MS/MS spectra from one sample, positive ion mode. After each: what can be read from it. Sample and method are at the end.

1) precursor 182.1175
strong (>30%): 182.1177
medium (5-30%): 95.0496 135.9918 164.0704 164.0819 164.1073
Ion C10H16NO2+, likely [M+H]+ of C10H15NO2; structure open. The spectrum may be mixed. Retention time: 3.7 min. Collision energy 35.

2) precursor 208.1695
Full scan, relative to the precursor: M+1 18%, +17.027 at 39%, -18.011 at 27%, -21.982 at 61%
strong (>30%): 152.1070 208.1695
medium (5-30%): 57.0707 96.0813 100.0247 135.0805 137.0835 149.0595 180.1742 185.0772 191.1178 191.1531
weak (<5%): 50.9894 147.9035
Composition C13H22NO+; not identified further. A better scan would help confirm this. (p = 0.96). Retention time: 3.9 min. Collision energy 35.
Peak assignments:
- m/z 57.0707 C4H9+
- m/z 96.0813 C6H10N+
- m/z 135.0805 C9H11O+ loss of C4H11N
- m/z 137.0835 C8H11NO+•
- m/z 152.1070 C9H14NO+ loss of C4H8
- m/z 208.1695 C13H22NO+ (precursor)

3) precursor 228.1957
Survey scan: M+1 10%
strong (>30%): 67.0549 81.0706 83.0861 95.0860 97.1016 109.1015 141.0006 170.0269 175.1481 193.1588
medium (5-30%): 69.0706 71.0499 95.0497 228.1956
Composition C13H26NO2+; not identified further. (p = 1.00). Retention time: 4.0 min. Collision energy 35.
Peak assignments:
- m/z 67.0549 C5H7+
- m/z 69.0706 C5H9+
- m/z 71.0499 C4H7O+
- m/z 81.0706 C6H9+
- m/z 83.0861 C6H11+
- m/z 95.0497 C6H7O+
- m/z 95.0860 C7H11+
- m/z 97.1016 C7H13+
- m/z 109.1015 C8H13+
- m/z 175.1481 C13H19+ loss of 2 H2O + NH3
- m/z 193.1588 C13H21O+ loss of H2O + NH3
- m/z 228.1956 C13H26NO2+ (precursor)

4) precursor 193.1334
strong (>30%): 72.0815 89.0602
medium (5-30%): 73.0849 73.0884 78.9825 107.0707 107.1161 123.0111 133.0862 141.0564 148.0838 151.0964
Composition C11H17N2O+; not identified further. Possibly formed in the source. Much of the strong signal is not assigned to this ion. The spectrum may be mixed. Retention time: 4.1 min. Collision energy 35.

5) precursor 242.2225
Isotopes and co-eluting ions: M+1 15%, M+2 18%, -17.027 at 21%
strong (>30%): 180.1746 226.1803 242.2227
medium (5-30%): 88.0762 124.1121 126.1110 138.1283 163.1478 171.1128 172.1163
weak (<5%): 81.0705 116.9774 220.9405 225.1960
Losses from the precursor: NH3 to 225.1960. Low-mass fragments fit 138.1283 C9H16N+, 124.1121 C8H14N+, 88.0762 C4H10NO+, 81.0705 C6H9+. Retention time: 4.1 min. Collision energy 35.

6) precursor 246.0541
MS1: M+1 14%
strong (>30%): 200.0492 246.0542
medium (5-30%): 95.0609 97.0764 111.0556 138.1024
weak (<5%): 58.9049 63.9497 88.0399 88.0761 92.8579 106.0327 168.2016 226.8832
Losses from the precursor: CH2O2 to 200.0492. Low-mass fragments fit 111.0556 C5H7N2O+, 97.0764 C5H9N2+, 95.0609 C5H7N2+, 88.0761 C4H10NO+, 88.0399 C3H6NO2+. Retention time: 4.5 min. Collision energy 35.

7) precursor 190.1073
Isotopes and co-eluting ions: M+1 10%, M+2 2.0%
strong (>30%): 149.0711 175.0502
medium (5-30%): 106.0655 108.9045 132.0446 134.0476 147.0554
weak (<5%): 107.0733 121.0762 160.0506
Composition C8H16NO4+; not identified further. A better scan would help confirm this. Much of the strong signal is not assigned to this ion. Retention time: 4.6 min. Collision energy 35.

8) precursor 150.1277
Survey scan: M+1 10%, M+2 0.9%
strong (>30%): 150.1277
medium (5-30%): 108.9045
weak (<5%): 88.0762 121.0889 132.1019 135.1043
Composition C10H16N+; not identified further. Retention time: 4.7 min. Collision energy 35.

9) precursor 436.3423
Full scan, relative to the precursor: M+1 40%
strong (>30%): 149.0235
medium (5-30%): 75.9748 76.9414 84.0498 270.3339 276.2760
Best ion formula, uncertain: C26H46NO4+. Much of the strong signal is not assigned to this ion. Retention time: 4.7 min. Collision energy 35.

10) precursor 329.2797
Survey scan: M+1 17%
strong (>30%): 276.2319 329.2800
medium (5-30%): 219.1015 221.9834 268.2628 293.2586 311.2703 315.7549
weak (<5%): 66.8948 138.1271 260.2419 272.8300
Best ion formula, uncertain: C18H37N2O3+. The call may need more than this one scan. Retention time: 5.2 min. Collision energy 35.

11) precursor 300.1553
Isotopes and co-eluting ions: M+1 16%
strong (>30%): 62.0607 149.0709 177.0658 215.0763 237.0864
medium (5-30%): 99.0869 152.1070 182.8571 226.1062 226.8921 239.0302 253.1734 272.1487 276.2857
Best ion formula, uncertain: C13H22N3O5+. Another ion of the same compound would help confirm this. Retention time: 5.4 min. Collision energy 35.

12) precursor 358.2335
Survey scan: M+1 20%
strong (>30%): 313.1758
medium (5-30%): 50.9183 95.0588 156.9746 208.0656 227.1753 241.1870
Tentative formulas, best first: C17H32N3O5+ 0.12. Losses from the precursor: C2H7N to 313.1758. Retention time: 5.4 min. Collision energy 35.

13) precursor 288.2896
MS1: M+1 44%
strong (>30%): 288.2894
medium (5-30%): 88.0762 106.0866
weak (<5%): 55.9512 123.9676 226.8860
Low-mass fragments fit 106.0866 C4H12NO2+, 88.0762 C4H10NO+. Retention time: 5.8 min. Collision energy 35.

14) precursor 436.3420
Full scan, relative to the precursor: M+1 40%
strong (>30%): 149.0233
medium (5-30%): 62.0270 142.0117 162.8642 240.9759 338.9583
Best ion formula, uncertain: C26H46NO4+. Much of the strong signal is not assigned to this ion. Retention time: 5.9 min. Collision energy 35.

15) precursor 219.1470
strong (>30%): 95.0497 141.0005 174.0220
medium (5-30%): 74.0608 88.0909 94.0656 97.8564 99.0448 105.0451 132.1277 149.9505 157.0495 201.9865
Low-mass fragments fit 95.0497 C6H7O+, 94.0656 C6H8N+. The spectrum may be mixed. Retention time: 6.0 min. Collision energy 35.

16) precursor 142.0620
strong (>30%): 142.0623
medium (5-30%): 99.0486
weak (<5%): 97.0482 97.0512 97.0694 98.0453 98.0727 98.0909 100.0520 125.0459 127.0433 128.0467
Losses from the precursor: CO2 to 98.0727. Low-mass fragments fit 97.0512 C3H5N4+. Retention time: 6.1 min. Collision energy 35.

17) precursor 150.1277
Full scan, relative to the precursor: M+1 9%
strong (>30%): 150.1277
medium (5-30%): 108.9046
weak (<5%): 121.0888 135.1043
Best ion formula, uncertain: C10H16N+. Retention time: 6.1 min. Collision energy 35.

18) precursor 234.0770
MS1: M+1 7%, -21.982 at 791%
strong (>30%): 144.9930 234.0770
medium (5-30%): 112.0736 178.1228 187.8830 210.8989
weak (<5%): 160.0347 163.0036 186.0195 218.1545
Tentatively C[N+](C)(CCO)CCCS(=O)(=O)[O-] (C7H17NO4S, [M+Na]+). Class: Organic sulfonic acids and derivatives. (p = 0.54). Retention time: 6.2 min. Collision energy 35.
Chance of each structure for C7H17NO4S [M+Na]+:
- C[N+](C)(CCO)CCCS(=O)(=O)[O-] 0.54
- other 0.46
Peak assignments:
- m/z 112.0736 C4H11NNaO+
- m/z 144.9930 C3H6NaO3S+ loss of C4H11NO
- m/z 163.0036 C3H8NaO4S+ loss of C4H9N
- m/z 234.0770 C7H17NNaO4S+ (precursor)

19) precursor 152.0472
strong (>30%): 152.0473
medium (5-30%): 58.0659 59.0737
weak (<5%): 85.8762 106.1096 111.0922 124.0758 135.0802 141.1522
Tentatively Caprolactam, OC1=NCCCCC1 (C6H11NO, [M+K]+). Another ion of the same compound would help confirm this. (p = 0.66). Retention time: 6.2 min. Collision energy 35.
Peak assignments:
- m/z 58.0659 C3H8N+ loss of C3H3KO
- m/z 152.0473 C6H11KNO+ (precursor)

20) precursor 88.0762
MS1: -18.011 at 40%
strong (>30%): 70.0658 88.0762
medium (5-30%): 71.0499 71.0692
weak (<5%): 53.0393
Ion C4H10NO+, likely [M+H]+ of C4H9NO; structure open. (p = 0.84). Retention time: 6.3 min. Collision energy 35.
Chance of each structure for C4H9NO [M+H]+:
- 3-aminobut-3-en-2-ol, C=C(N)C(C)O 0.08
- 2-(methylideneamino)propan-1-ol, C=NC(C)CO 0.03
- other 0.89
Peak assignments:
- m/z 70.0658 C4H8N+ loss of H2O
- m/z 71.0499 C4H7O+ loss of NH3
- m/z 88.0762 C4H10NO+ (precursor)

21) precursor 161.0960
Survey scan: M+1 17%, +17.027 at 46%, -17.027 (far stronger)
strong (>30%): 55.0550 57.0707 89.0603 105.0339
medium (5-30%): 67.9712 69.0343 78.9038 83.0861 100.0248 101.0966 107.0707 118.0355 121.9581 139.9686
Composition C11H13O+; not identified further. Possibly formed in the source. Much of the strong signal is not assigned to this ion. Retention time: 6.5 min. Collision energy 35.

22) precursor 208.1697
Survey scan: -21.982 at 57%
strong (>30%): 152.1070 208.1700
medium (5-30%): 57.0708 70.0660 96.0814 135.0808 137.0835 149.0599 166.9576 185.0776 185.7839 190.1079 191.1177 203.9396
Composition C13H22NO+; not identified further. A better scan would help confirm this. (p = 0.92). Retention time: 6.6 min. Collision energy 35.
Chance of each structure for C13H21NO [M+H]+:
- 4-[2-(tert-butylamino)ethyl]-2-methylphenol, Cc1cc(CCNC(C)(C)C)ccc1O 0.13
- 4-[3-(tert-butylamino)propyl]phenol, CC(C)(C)NCCCc1ccc(O)cc1 0.03
- other 0.84
Peak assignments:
- m/z 57.0708 C4H9+
- m/z 70.0660 C4H8N+
- m/z 96.0814 C6H10N+
- m/z 135.0808 C9H11O+ loss of C4H11N
- m/z 137.0835 C8H11NO+•
- m/z 152.1070 C9H14NO+ loss of C4H8
- m/z 208.1700 C13H22NO+ (precursor)

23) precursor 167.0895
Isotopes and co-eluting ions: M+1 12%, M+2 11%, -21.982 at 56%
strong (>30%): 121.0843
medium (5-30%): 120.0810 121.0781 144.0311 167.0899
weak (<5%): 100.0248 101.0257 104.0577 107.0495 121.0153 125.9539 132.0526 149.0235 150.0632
Composition C9H12NO2+; not identified further. What was isolated is the M+1 isotope of that ion. Retention time: 6.9 min. Collision energy 35.

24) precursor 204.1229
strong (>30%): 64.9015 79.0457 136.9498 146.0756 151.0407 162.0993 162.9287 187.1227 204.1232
Composition C9H18NO4+; not identified further. A better scan would help confirm this. The spectrum may be mixed. Retention time: 7.0 min. Collision energy 35.

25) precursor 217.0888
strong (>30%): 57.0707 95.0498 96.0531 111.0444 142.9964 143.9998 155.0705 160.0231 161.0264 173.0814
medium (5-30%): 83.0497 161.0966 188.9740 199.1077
Losses from the precursor: C4H8 to 161.0264. Low-mass fragments fit 155.0705 C8H11O3+, 111.0444 C6H7O2+, 95.0498 C6H7O+, 83.0497 C5H7O+. The spectrum may be mixed. Retention time: 7.3 min. Collision energy 35.

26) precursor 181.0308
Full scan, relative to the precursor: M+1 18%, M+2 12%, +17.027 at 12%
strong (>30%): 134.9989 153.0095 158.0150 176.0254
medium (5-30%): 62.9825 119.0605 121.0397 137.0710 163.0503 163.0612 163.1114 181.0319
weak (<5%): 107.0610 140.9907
Low-mass fragments fit 119.0605 C7H7N2+. Retention time: 7.3 min. Collision energy 35.

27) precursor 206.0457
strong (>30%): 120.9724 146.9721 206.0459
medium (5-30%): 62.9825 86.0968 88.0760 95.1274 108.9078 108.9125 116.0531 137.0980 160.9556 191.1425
Tentatively choline sulfate, C[N+](C)(C)CCOS(=O)(=O)[O-] (C5H13NO4S, [M+Na]+). (p = 0.58) The spectrum may be mixed. Retention time: 7.4 min. Collision energy 35.
Chance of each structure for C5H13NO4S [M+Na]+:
- choline sulfate, C[N+](C)(C)CCOS(=O)(=O)[O-] 0.58
- other 0.42
Peak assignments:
- m/z 86.0968 C5H12N+
- m/z 88.0760 C4H10NO+
- m/z 146.9721 C2H4NaO4S+ loss of C3H9N
- m/z 206.0459 C5H13NNaO4S+ (precursor)

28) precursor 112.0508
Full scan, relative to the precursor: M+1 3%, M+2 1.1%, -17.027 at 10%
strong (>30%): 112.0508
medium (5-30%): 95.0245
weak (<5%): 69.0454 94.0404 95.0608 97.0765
[M+H]+ of C4H5N3O, probably Cytosine, N=c1ccnc(O)[nH]1. Class: Diazines. (p = 0.76). Retention time: 7.5 min. Collision energy 35.
Chance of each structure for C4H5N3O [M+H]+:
- Cytosine, N=c1ccnc(O)[nH]1 0.76
- other 0.24
Peak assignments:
- m/z 69.0454 C3H5N2+ loss of HNCO
- m/z 94.0404 C4H4N3+ loss of H2O
- m/z 95.0245 C4H3N2O+ loss of NH3
- m/z 112.0508 C4H6N3O+ (precursor)

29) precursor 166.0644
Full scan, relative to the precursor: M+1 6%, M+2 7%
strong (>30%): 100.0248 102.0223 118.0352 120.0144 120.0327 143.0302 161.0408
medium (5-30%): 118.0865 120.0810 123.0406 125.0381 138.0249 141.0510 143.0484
Low-mass fragments fit 118.0865 C5H12NO2+. Retention time: 8.0 min. Collision energy 35.

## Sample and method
Instrument: Q Exactive
Run details: treatment: 13C7,15N-labelled homarine; time: 6 hours; setting: Puget Sound seawater, 8 m depth, summer; latitude and longitude as deposited: 48.15 N, 123.01 W; dose: 90 nM; method: HILIC positive mode DDA; material: marine particulate matter on filter
Title: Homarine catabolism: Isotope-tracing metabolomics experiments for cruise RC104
